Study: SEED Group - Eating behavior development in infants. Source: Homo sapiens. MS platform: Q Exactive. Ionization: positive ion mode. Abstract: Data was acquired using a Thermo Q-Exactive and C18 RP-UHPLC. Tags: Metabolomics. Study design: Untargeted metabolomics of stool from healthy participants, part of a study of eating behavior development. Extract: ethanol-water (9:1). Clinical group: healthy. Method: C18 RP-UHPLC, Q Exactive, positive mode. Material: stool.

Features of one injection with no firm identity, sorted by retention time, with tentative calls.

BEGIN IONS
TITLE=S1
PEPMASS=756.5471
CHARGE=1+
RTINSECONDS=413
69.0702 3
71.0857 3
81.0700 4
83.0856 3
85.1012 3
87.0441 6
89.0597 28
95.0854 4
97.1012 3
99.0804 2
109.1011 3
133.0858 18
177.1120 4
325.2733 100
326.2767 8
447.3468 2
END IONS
Small ions: 89.0597 C4H9O2+, 87.0441 C4H7O2+. Formula: undetermined. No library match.

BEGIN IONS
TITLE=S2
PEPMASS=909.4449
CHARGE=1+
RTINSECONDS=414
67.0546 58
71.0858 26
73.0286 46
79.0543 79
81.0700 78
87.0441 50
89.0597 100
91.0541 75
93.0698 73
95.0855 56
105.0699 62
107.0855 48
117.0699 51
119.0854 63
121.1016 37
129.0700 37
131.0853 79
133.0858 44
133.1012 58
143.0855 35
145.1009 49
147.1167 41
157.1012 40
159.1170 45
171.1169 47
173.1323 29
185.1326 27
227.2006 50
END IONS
Small ions: 173.1323 C13H17+, 171.1169 C13H15+, 159.1170 C12H15+, 157.1012 C12H13+, 147.1167 C11H15+, 145.1009 C11H13+, 143.0855 C11H11+, 131.0853 C10H11+, 129.0700 C10H9+, 121.1016 C9H13+, 119.0854 C9H11+, 117.0699 C9H9+, 107.0855 C8H11+, 105.0699 C8H9+, 95.0855 C7H11+, 93.0698 C7H9+, 91.0541 C7H7+, 89.0597 C4H9O2+, 87.0441 C4H7O2+, 81.0700 C6H9+, 79.0543 C6H7+, 73.0286 C3H5O2+, 71.0858 C5H11+, 67.0546 C5H7+. Formula: undetermined. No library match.

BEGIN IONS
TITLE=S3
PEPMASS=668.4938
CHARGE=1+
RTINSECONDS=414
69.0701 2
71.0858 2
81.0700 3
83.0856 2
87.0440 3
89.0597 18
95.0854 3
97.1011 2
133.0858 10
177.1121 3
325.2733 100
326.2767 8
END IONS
Likely formula C34H66O11 ([M+NH4]+, ion C34H70NO11+). Confidence 0.80.
Peak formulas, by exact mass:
89.0597 = C4H9O2+
325.2733 = C20H37O3+

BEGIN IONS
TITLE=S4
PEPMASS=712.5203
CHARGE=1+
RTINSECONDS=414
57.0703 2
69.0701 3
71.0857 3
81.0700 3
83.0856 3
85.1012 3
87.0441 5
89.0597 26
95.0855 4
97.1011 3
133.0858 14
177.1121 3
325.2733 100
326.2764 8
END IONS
Likely formula C36H70O12 ([M+NH4]+, ion C36H74NO12+). Confidence 0.75.
Peak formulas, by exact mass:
87.0441 = C4H7O2+
89.0597 = C4H9O2+
325.2733 = C20H37O3+

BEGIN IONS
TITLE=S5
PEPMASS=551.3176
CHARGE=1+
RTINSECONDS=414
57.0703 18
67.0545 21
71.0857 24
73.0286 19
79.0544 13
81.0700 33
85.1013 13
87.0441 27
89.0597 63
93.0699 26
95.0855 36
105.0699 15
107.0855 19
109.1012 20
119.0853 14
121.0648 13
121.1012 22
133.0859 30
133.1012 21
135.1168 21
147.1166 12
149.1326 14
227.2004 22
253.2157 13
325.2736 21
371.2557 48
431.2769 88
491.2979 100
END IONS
Likely formula C28H48O9 ([M+Na]+, ion C28H48NaO9+). Another ion of the same compound would help confirm this. Confidence 0.78.
Peak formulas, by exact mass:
57.0703 = C4H9+
67.0545 = C5H7+
71.0857 = C5H11+
73.0286 = C3H5O2+
79.0544 = C6H7+
81.0700 = C6H9+
85.1013 = C6H13+
87.0441 = C4H7O2+
89.0597 = C4H9O2+
93.0699 = C7H9+
95.0855 = C7H11+
105.0699 = C8H9+
107.0855 = C8H11+
109.1012 = C8H13+
119.0853 = C9H11+
121.0648 = C8H9O+
121.1012 = C9H13+
135.1168 = C10H15+
147.1166 = C11H15+
149.1326 = C11H17+
227.2004 = C14H27O2+
253.2157 = C16H29O2+
325.2736 = C20H37O3+
371.2557 = C22H36NaO3+
491.2979 = C26H44NaO7+

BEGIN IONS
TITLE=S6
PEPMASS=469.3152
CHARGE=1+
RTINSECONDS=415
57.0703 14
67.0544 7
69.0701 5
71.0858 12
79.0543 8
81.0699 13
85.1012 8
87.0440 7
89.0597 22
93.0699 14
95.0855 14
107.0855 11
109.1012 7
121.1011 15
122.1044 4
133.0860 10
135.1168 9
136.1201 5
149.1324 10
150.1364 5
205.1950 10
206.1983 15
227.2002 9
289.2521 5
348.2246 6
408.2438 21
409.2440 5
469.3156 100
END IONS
Tentative composition C26H45O7+. Another ion of the same compound would help confirm this. Confidence 0.83.
Peak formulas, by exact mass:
57.0703 = C4H9+
67.0544 = C5H7+
69.0701 = C5H9+
71.0858 = C5H11+
79.0543 = C6H7+
81.0699 = C6H9+
85.1012 = C6H13+
87.0440 = C4H7O2+
93.0699 = C7H9+
95.0855 = C7H11+
107.0855 = C8H11+
109.1012 = C8H13+
121.1011 = C9H13+
135.1168 = C10H15+
149.1324 = C11H17+
205.1950 = C15H25+
227.2002 = C14H27O2+
289.2521 = C20H33O+
469.3156 = precursor

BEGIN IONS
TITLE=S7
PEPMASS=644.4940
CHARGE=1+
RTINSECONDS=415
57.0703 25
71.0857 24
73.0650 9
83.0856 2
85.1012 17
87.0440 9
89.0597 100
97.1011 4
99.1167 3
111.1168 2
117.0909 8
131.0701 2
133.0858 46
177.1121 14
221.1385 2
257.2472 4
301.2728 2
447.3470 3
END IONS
[M+NH4]+ of C32H66O11; a weak lead is CCCCCCCCCCCCOCCOCCOCCOCCOCCOCCOCCOCCOCCOCCO or something close to it. Class: Organooxygen compounds. Confidence 0.54.
Possible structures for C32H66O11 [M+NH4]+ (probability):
CCCCCCCCCCCCOCCOCCOCCOCCOCCOCCOCCOCCOCCOCCO: 0.54
something else: 0.46
Peak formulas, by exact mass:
57.0703 = C4H9+
71.0857 = C5H11+
73.0650 = C4H9O+
85.1012 = C6H13+
87.0440 = C4H7O2+
89.0597 = C4H9O2+
117.0909 = C6H13O2+
177.1121 = C8H17O4+
257.2472 = C16H33O2+

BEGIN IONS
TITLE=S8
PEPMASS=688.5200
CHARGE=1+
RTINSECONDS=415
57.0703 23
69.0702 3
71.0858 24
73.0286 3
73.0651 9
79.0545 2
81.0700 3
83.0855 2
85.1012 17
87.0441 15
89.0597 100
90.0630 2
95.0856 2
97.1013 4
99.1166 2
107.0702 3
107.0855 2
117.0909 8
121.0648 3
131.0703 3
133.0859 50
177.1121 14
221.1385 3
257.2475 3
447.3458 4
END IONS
[M+NH4]+ of C34H70O12; a weak lead is CCCCCCCCCCCCOCCOCCOCCOCCOCCOCCOCCOCCOCCOCCOCCO or something close to it. Class: Organooxygen compounds. Confidence 0.56.
Possible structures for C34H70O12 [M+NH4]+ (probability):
CCCCCCCCCCCCOCCOCCOCCOCCOCCOCCOCCOCCOCCOCCOCCO: 0.56
something else: 0.44
Peak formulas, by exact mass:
57.0703 = C4H9+
71.0858 = C5H11+
73.0651 = C4H9O+
85.1012 = C6H13+
87.0441 = C4H7O2+
89.0597 = C4H9O2+
117.0909 = C6H13O2+
177.1121 = C8H17O4+

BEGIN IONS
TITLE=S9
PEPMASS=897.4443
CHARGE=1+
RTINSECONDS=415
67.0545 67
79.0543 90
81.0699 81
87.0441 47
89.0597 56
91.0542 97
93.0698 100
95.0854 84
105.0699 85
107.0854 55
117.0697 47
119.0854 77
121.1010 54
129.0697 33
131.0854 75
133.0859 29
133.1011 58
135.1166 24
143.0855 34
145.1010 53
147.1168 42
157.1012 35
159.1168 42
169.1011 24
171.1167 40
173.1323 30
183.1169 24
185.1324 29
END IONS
Small ions: 173.1323 C13H17+, 171.1167 C13H15+, 169.1011 C13H13+, 159.1168 C12H15+, 157.1012 C12H13+, 147.1168 C11H15+, 145.1010 C11H13+, 143.0855 C11H11+, 135.1166 C10H15+, 131.0854 C10H11+, 129.0697 C10H9+, 121.1010 C9H13+, 119.0854 C9H11+, 117.0697 C9H9+, 107.0854 C8H11+, 105.0699 C8H9+, 95.0854 C7H11+, 93.0698 C7H9+, 91.0542 C7H7+, 89.0597 C4H9O2+, 87.0441 C4H7O2+, 81.0699 C6H9+, 79.0543 C6H7+, 67.0545 C5H7+. Formula: undetermined. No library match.

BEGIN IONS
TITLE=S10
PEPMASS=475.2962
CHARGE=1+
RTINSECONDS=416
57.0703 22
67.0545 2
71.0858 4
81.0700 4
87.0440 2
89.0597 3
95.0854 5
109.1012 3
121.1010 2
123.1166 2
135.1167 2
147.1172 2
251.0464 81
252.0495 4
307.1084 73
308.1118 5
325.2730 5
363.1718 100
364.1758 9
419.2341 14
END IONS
Tentatively bis(2,4-ditert-butylphenyl) hydrogen phosphate, CC(C)(C)c1ccc(OP(=O)(O)Oc2ccc(C(C)(C)C)cc2C(C)(C)C)c(C(C)(C)C)c1 (C28H43O4P, [M+H]+). Confidence 0.56.
Possible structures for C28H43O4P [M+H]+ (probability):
bis(2,4-ditert-butylphenyl) hydrogen phosphate, CC(C)(C)c1ccc(OP(=O)(O)Oc2ccc(C(C)(C)C)cc2C(C)(C)C)c(C(C)(C)C)c1: 0.56
something else: 0.44
Peak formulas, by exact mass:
57.0703 = C4H9+
81.0700 = C6H9+
95.0854 = C7H11+
251.0464 = C12H12O4P+
307.1084 = C16H20O4P+
363.1718 = C20H28O4P+
419.2341 = C24H36O4P+

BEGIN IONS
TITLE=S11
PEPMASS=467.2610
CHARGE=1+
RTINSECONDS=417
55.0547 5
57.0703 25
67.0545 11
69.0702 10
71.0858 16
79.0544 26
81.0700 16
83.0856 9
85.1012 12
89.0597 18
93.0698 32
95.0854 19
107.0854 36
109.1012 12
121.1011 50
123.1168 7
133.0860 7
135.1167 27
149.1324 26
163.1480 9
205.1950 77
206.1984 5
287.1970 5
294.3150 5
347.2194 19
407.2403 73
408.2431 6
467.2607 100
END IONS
Likely formula C23H40O8 ([M+Na]+, ion C23H40NaO8+). Confidence 0.78.
Peak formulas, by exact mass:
55.0547 = C4H7+
57.0703 = C4H9+
67.0545 = C5H7+
69.0702 = C5H9+
71.0858 = C5H11+
79.0544 = C6H7+
81.0700 = C6H9+
83.0856 = C6H11+
85.1012 = C6H13+
89.0597 = C4H9O2+
93.0698 = C7H9+
95.0854 = C7H11+
107.0854 = C8H11+
109.1012 = C8H13+
121.1011 = C9H13+
123.1168 = C9H15+
135.1167 = C10H15+
149.1324 = C11H17+
163.1480 = C12H19+
205.1950 = C15H25+
287.1970 = C17H28NaO2+
347.2194 = C19H32NaO4+
407.2403 = C21H36NaO6+
467.2607 = precursor

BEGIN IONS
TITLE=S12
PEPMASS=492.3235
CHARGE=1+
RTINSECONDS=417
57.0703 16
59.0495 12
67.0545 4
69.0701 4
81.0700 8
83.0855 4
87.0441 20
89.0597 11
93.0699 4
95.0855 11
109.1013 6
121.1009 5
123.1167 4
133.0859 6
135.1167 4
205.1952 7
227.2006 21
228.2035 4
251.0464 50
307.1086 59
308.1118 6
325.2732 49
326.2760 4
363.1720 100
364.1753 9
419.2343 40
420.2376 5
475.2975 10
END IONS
Tentative composition C28H47NO4P+. Confidence 0.58.
Possible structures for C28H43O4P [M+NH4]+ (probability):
bis(2,4-ditert-butylphenyl) hydrogen phosphate, CC(C)(C)c1ccc(OP(=O)(O)Oc2ccc(C(C)(C)C)cc2C(C)(C)C)c(C(C)(C)C)c1: 0.41
something else: 0.59
Peak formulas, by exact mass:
57.0703 = C4H9+
59.0495 = C3H7O+
69.0701 = C5H9+
81.0700 = C6H9+
93.0699 = C7H9+
95.0855 = C7H11+
109.1013 = C8H13+
121.1009 = C9H13+
135.1167 = C10H15+
205.1952 = C15H25+
251.0464 = C12H12O4P+
307.1086 = C16H20O4P+
363.1720 = C20H28O4P+
419.2343 = C24H36O4P+
475.2975 = C28H44O4P+

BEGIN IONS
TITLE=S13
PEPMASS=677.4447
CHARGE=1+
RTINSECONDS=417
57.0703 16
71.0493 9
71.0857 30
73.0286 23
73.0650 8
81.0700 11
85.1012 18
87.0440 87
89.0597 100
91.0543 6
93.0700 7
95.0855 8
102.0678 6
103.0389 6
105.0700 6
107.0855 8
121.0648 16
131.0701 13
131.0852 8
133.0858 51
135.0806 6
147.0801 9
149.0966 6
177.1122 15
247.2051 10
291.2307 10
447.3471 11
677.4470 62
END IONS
Tentative composition C33H66NaO12+. Another ion of the same compound would help confirm this. Confidence 0.58.
Peak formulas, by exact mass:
57.0703 = C4H9+
71.0493 = C4H7O+
71.0857 = C5H11+
73.0286 = C3H5O2+
73.0650 = C4H9O+
81.0700 = C6H9+
85.1012 = C6H13+
87.0440 = C4H7O2+
89.0597 = C4H9O2+
91.0543 = C7H7+
93.0700 = C7H9+
95.0855 = C7H11+
103.0389 = C4H7O3+
105.0700 = C8H9+
107.0855 = C8H11+
121.0648 = C8H9O+
131.0701 = C6H11O3+
131.0852 = C10H11+
135.0806 = C9H11O+
147.0801 = C10H11O+
149.0966 = C10H13O+
177.1122 = C8H17O4+
247.2051 = C17H27O+
291.2307 = C19H31O2+
677.4470 = precursor

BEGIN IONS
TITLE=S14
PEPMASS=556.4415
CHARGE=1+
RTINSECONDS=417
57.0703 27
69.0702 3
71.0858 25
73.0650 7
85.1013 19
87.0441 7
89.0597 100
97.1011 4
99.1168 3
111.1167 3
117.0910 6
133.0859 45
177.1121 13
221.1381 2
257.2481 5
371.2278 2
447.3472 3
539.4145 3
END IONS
Likely Octaethylene glycol monododecyl ether, CCCCCCCCCCCCOCCOCCOCCOCCOCCOCCOCCOCCO or a close isomer (C28H58O9, [M+NH4]+). Class: Organooxygen compounds. Confidence 0.74.
Possible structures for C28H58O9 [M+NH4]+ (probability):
Octaethylene glycol monododecyl ether, CCCCCCCCCCCCOCCOCCOCCOCCOCCOCCOCCOCCO: 0.74
something else: 0.26
Peak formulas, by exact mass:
57.0703 = C4H9+
71.0858 = C5H11+
73.0650 = C4H9O+
85.1013 = C6H13+
87.0441 = C4H7O2+
89.0597 = C4H9O2+
117.0910 = C6H13O2+
177.1121 = C8H17O4+
257.2481 = C16H33O2+

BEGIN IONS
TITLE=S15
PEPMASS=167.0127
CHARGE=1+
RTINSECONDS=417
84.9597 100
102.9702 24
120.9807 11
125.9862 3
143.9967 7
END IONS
Likely inorganic or metal-containing ion. Confidence 0.80.

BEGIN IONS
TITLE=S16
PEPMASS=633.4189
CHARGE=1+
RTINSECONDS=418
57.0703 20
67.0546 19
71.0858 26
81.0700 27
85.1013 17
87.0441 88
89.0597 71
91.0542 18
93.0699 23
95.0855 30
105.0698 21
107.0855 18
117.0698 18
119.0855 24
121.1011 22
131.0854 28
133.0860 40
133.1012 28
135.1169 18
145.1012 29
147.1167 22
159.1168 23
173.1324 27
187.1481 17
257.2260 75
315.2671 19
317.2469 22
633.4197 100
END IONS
Tentative composition C31H62NaO11+. Another ion of the same compound would help confirm this. Confidence 0.52.
Peak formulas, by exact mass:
57.0703 = C4H9+
67.0546 = C5H7+
71.0858 = C5H11+
81.0700 = C6H9+
85.1013 = C6H13+
87.0441 = C4H7O2+
89.0597 = C4H9O2+
91.0542 = C7H7+
93.0699 = C7H9+
95.0855 = C7H11+
105.0698 = C8H9+
107.0855 = C8H11+
117.0698 = C9H9+
119.0855 = C9H11+
121.1011 = C9H13+
131.0854 = C10H11+
135.1169 = C10H15+
145.1012 = C11H13+
147.1167 = C11H15+
159.1168 = C12H15+
173.1324 = C13H17+
187.1481 = C14H19+
257.2260 = C19H29+
315.2671 = C22H35O+
317.2469 = C21H33O2+
633.4197 = precursor

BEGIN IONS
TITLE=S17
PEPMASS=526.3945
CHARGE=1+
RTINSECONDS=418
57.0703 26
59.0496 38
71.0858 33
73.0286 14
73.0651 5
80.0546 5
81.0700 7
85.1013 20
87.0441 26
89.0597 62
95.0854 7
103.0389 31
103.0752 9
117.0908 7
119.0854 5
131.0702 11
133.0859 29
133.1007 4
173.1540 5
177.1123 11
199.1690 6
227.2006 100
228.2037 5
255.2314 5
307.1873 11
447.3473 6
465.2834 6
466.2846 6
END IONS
Likely formula C26H52O9 ([M+NH4]+, ion C26H56NO9+). This scan alone may not settle the call. Confidence 0.89.
Peak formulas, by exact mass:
57.0703 = C4H9+
59.0496 = C3H7O+
71.0858 = C5H11+
73.0286 = C3H5O2+
73.0651 = C4H9O+
81.0700 = C6H9+
85.1013 = C6H13+
87.0441 = C4H7O2+
89.0597 = C4H9O2+
95.0854 = C7H11+
103.0389 = C4H7O3+
103.0752 = C5H11O2+
117.0908 = C6H13O2+
119.0854 = C9H11+
131.0702 = C6H11O3+
173.1540 = C10H21O2+
177.1123 = C8H17O4+
199.1690 = C12H23O2+
227.2006 = C14H27O2+
255.2314 = C16H31O2+

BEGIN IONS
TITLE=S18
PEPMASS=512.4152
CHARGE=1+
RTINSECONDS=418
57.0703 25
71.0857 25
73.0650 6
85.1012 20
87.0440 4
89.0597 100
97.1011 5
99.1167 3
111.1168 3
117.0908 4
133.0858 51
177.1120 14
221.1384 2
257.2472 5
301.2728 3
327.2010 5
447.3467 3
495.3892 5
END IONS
[M+NH4]+ of C26H54O8; a weak lead is Dodecylheptaglycol, CCCCCCCCCCCCOCCOCCOCCOCCOCCOCCOCCO or something close to it. Class: Organooxygen compounds. Confidence 0.54.
Possible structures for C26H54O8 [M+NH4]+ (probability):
Dodecylheptaglycol, CCCCCCCCCCCCOCCOCCOCCOCCOCCOCCOCCO: 0.54
something else: 0.46
Peak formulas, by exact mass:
57.0703 = C4H9+
71.0857 = C5H11+
73.0650 = C4H9O+
85.1012 = C6H13+
87.0440 = C4H7O2+
89.0597 = C4H9O2+
97.1011 = C7H13+
117.0908 = C6H13O2+
177.1120 = C8H17O4+
257.2472 = C16H33O2+
327.2010 = C14H31O8+
495.3892 = C26H55O8+

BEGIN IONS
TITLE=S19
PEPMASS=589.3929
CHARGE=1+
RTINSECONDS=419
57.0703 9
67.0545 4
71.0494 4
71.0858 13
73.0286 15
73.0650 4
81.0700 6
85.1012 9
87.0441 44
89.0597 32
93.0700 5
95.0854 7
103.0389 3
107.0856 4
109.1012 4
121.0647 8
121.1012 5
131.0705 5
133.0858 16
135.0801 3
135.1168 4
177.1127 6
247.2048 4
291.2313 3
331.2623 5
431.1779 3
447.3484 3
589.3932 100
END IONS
Tentative composition C29H58NaO10+. Another ion of the same compound would help confirm this. Confidence 0.61.
Peak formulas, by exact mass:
57.0703 = C4H9+
67.0545 = C5H7+
71.0494 = C4H7O+
71.0858 = C5H11+
73.0286 = C3H5O2+
73.0650 = C4H9O+
81.0700 = C6H9+
85.1012 = C6H13+
87.0441 = C4H7O2+
89.0597 = C4H9O2+
93.0700 = C7H9+
95.0854 = C7H11+
103.0389 = C4H7O3+
107.0856 = C8H11+
109.1012 = C8H13+
121.0647 = C8H9O+
121.1012 = C9H13+
131.0705 = C6H11O3+
135.0801 = C9H11O+
135.1168 = C10H15+
177.1127 = C8H17O4+
247.2048 = C17H27O+
291.2313 = C19H31O2+
447.3484 = C28H47O4+
589.3932 = precursor
